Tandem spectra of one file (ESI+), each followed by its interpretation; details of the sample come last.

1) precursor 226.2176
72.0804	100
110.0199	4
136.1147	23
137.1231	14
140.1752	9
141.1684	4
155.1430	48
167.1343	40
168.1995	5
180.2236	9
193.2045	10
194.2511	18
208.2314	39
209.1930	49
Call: Ion C14H28NO+, likely [M+H]+ of C14H27NO; structure open. RT 1689 s.

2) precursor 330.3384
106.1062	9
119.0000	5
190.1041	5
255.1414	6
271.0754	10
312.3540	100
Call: Best ion formula, uncertain: C20H44NO2+. Some main peaks are unassigned, so the spectrum may be mixed. RT 1690 s.

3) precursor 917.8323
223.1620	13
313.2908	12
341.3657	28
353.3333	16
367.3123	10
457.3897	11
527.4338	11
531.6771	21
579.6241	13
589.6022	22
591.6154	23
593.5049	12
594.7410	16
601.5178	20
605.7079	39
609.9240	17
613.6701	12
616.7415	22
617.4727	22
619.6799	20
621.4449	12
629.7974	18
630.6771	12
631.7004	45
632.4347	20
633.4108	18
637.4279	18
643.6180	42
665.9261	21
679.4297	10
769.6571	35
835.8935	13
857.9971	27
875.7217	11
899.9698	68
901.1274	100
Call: Best ion formula, uncertain: C57H109N2O6+. Another ion of the same compound would help confirm this. RT 1691 s.

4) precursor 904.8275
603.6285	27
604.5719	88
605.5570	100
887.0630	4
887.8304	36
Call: Ion formula C57H108NO6+; adduct and structure open. What was isolated is the M+2 isotope of that ion. RT 1693 s.

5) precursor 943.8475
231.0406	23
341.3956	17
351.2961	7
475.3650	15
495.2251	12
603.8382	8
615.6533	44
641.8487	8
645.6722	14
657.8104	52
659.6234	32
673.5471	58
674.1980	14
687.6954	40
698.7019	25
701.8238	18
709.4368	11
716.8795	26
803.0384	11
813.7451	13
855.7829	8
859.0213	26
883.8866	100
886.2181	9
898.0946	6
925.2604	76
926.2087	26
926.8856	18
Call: Best ion formula, uncertain: C59H111N2O6+. Another ion of the same compound would help confirm this. RT 1693 s.

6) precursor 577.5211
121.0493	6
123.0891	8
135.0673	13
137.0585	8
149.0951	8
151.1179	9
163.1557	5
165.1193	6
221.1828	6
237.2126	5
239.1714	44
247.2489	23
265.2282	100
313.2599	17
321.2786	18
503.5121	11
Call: Best ion formula, uncertain: C37H69O4+. This scan alone may not settle the call. Some main peaks are unassigned, so the spectrum may be mixed. RT 1695 s.

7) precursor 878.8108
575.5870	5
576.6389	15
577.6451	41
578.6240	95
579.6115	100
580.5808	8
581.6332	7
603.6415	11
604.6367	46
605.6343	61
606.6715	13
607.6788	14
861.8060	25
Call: Best ion formula, uncertain: C55H106NO6+. What was isolated is the M+2 isotope of that ion. RT 1700 s.

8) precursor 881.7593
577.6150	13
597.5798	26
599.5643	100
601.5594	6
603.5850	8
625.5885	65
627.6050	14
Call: Ion formula C55H102NaO6+; adduct and structure open. This scan alone may not settle the call. RT 1700 s.

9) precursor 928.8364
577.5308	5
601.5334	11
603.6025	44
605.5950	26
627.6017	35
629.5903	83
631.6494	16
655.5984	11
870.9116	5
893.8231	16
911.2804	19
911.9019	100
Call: Best ion formula, uncertain: C59H110NO6+. RT 1702 s.

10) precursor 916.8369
589.5141	18
603.5576	53	C36H75O6+
617.5760	100	C37H77O6+
631.5856	13
899.8264	29
916.8444	23	C58H110NO6+ (precursor)
Call: Best ion formula, uncertain: C58H110NO6+. RT 1706 s.

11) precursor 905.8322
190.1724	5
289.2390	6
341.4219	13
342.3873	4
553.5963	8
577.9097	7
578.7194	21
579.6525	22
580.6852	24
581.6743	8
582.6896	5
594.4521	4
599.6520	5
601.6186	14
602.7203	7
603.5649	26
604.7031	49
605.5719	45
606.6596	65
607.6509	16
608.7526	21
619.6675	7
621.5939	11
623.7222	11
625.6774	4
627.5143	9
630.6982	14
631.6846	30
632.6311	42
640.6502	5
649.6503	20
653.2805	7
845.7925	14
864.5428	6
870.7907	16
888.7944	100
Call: Best ion formula, uncertain: C56H109N2O6+. Another ion of the same compound would help confirm this. RT 1706 s.

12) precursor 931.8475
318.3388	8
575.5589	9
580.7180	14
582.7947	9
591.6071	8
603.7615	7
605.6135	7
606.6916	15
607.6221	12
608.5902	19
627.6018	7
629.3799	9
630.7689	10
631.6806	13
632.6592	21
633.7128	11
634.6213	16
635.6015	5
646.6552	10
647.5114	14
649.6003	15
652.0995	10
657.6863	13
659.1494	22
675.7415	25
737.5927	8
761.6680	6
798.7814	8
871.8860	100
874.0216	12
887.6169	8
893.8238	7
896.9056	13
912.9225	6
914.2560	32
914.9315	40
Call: Best ion formula, uncertain: C58H111N2O6+. Another ion of the same compound would help confirm this. RT 1709 s.

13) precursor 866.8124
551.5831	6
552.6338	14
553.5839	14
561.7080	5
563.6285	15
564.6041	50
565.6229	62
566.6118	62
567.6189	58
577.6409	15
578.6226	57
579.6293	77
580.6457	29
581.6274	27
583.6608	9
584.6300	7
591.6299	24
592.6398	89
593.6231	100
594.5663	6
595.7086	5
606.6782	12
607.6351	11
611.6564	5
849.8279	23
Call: Best ion formula, uncertain: C54H106NO6+. What was isolated is the M+2 isotope of that ion. RT 1711 s.

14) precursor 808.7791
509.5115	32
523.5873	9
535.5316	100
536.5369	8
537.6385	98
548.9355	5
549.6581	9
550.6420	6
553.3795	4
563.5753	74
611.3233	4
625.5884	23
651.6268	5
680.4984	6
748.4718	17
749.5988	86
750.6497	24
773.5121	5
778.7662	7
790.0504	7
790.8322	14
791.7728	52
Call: Best ion formula, uncertain: C51H102NO5+. RT 1713 s.

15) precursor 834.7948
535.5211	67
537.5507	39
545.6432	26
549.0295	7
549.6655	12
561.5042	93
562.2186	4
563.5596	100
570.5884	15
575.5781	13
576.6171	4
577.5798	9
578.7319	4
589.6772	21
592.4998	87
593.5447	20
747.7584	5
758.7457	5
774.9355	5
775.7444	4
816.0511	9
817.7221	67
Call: Best ion formula, uncertain: C53H104NO5+. RT 1714 s.

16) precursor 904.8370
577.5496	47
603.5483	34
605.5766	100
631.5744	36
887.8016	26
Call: Best ion formula, uncertain: C57H110NO6+. RT 1717 s.

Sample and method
Species: Homo sapiens
Mass spectrometer: LTQ Orbitrap Velos
Study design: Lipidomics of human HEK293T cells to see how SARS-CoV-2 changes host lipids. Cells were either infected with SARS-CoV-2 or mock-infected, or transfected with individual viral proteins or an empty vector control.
This injection: time: 48 h; material: cells; strain: HEK293T; treatment: viral protein orf7b plasmid
Project: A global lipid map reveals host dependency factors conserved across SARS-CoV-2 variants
